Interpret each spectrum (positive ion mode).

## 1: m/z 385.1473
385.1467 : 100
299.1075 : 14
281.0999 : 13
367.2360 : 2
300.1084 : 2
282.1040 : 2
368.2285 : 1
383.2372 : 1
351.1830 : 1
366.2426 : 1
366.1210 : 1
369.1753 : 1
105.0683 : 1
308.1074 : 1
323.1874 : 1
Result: Ion formula probably C16H26NaO9+. RT = 715 s.
Possible structures for C16H26O9 [M+Na]+ (probability): CC(O)CC(=O)OC(C)CC(=O)OC(C)CC(=O)OC(C)CC(=O)O, p=0.13 | none of these, p=0.87

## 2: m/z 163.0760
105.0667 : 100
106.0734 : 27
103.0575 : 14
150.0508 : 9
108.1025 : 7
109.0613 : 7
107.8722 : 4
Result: C10H11O2+; most likely C10H10O2 as [M+H]+. No structure assigned. Some main peaks are unassigned, so the spectrum may be mixed. RT = 724 s

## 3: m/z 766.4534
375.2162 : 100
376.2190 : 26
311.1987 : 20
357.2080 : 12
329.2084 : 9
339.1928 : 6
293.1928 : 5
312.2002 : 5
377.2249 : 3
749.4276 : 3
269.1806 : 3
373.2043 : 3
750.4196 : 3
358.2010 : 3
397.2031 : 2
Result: Ion formula probably C44H64NO10+. Another ion of the same compound would help confirm this. RT = 701 s.
Peaks: m/z 375.2162 C22H31O5+ | m/z 339.1928 C22H27O3+ | m/z 329.2084 C21H29O3+ | m/z 311.1987 C21H27O2+ | m/z 293.1928 C14H29O6+

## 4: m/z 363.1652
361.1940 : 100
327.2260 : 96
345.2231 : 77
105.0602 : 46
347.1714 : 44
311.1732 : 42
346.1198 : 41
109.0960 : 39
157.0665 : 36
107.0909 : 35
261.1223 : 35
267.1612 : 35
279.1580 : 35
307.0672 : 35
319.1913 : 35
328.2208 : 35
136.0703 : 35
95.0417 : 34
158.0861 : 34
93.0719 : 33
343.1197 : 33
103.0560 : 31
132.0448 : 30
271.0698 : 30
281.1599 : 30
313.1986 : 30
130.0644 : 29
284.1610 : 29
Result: Ion formula probably C16H27O9+. Another ion of the same compound would help confirm this. Some main peaks are unassigned, so the spectrum may be mixed. RT = 715 s

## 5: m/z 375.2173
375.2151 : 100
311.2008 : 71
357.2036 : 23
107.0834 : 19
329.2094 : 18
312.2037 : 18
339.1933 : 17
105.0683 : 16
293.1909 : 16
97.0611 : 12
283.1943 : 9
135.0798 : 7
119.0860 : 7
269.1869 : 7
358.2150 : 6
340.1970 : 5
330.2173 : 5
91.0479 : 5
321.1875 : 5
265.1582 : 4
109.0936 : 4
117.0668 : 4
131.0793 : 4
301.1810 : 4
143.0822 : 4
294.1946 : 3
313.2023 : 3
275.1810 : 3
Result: C22H31O5+; most likely C22H30O5 as [M+H]+. No structure assigned. RT = 700 s.
Possible structures for C22H30O5 [M+H]+ (probability): CC(C(=O)O)C1CCC2C3C(O)CC4=CC(=O)CCC4(C)C3CC(=O)C12C, p=0.15 | CC1CC2C3CCC4=CC(=O)CCC4(C)C3C(O)CC2(C)C1C(=O)C(=O)O, p=0.07 | CC12CCC(=O)C=C1C(CCC(=O)O)CC1C2CCC2(C)C(=O)CCC12O, p=0.04 | none of these, p=0.74
Peaks: m/z 375.2151 precursor | m/z 357.2036 C22H29O4+ loss of H2O | m/z 339.1933 C22H27O3+ loss of 2 H2O | m/z 329.2094 C21H29O3+ loss of CH2O2 | m/z 311.2008 C21H27O2+ loss of CH2O2 + H2O | m/z 301.1810 C19H25O3+ loss of C3H6O2 | m/z 293.1909 C21H25O+ loss of CH6O4 | m/z 269.1869 C19H25O+ | m/z 265.1582 C19H21O+ | m/z 135.0798 C9H11O+ | m/z 119.0860 C9H11+ | m/z 107.0834 C8H11+ | m/z 105.0683 C8H9+

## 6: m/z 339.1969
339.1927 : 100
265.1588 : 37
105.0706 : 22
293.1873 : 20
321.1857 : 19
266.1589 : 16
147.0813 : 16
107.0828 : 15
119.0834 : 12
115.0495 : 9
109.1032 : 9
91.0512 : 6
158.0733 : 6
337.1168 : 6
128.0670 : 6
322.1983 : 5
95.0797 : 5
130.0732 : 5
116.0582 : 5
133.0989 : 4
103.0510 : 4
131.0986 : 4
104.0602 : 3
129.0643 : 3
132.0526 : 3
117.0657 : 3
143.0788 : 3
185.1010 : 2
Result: Ion formula probably C22H27O3+. RT = 709 s.
Peaks: m/z 339.1927 precursor | m/z 321.1857 C22H25O2+ loss of H2O | m/z 293.1873 C21H25O+ loss of CH2O2 | m/z 265.1588 C19H21O+ loss of C3H6O2 | m/z 147.0813 C10H11O+ | m/z 133.0989 C10H13+ | m/z 119.0834 C9H11+ | m/z 105.0706 C8H9+

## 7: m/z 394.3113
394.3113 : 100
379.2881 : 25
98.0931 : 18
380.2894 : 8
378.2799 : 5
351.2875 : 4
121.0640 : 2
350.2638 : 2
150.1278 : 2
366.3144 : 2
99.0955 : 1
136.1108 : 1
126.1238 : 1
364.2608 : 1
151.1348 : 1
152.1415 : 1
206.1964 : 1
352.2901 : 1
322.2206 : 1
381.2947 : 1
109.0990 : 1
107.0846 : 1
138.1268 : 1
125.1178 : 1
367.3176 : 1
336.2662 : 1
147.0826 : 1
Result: Ion formula probably C27H40NO+. RT = 714 s.
Possible structures for C27H39NO [M+H]+ (probability): CC1CCC2C(C)C3C(CC4C5CCC6=CC(=O)C=CC6(C)C5CCC43C)N2C1 (in silico), p=0.16 | none of these, p=0.84
Peaks: m/z 394.3113 precursor | m/z 378.2799 C26H36NO+ loss of CH4 | m/z 366.3144 C26H40N+ loss of CO | m/z 364.2608 C25H34NO+ loss of C2H6 | m/z 152.1415 C10H18N+ | m/z 150.1278 C10H16N+ | m/z 136.1108 C9H14N+ | m/z 121.0640 C8H9O+

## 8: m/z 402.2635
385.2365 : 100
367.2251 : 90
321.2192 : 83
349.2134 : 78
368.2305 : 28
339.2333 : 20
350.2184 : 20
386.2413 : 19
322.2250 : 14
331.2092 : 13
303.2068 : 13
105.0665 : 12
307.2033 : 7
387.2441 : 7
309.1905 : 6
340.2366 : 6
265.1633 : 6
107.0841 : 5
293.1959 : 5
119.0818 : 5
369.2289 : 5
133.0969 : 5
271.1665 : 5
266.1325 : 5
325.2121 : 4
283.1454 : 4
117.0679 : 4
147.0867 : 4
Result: C24H36NO4+; most likely C24H32O4 as [M+NH4]+. No structure assigned. RT = 685 s.
Peaks: m/z 385.2365 C24H33O4+ loss of NH3 | m/z 367.2251 C24H31O3+ loss of H2O + NH3 | m/z 349.2134 C24H29O2+ loss of 2 H2O + NH3 | m/z 339.2333 C23H31O2+ loss of CH5NO2 | m/z 325.2121 C22H29O2+ loss of C2H7NO2 | m/z 321.2192 C23H29O+ loss of CH7NO3 | m/z 307.2033 C22H27O+ loss of C2H9NO3 | m/z 303.2068 C23H27+ loss of CH9NO4 | m/z 271.1665 C18H23O2+ | m/z 117.0679 C9H9+ | m/z 107.0841 C8H11+

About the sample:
Organism or sample type: Bacteria (unidentified marine isolate)
MS platform: micrOTOF-Q II
This injection: extract: ethyl acetate; method: C18 reverse phase, ESI positive, micrOTOF-Q II; insecticidal activity class: C; medium: A1 liquid medium; material: bacterial culture extract
Study: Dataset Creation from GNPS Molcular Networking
Tags: Marine, Bacteria
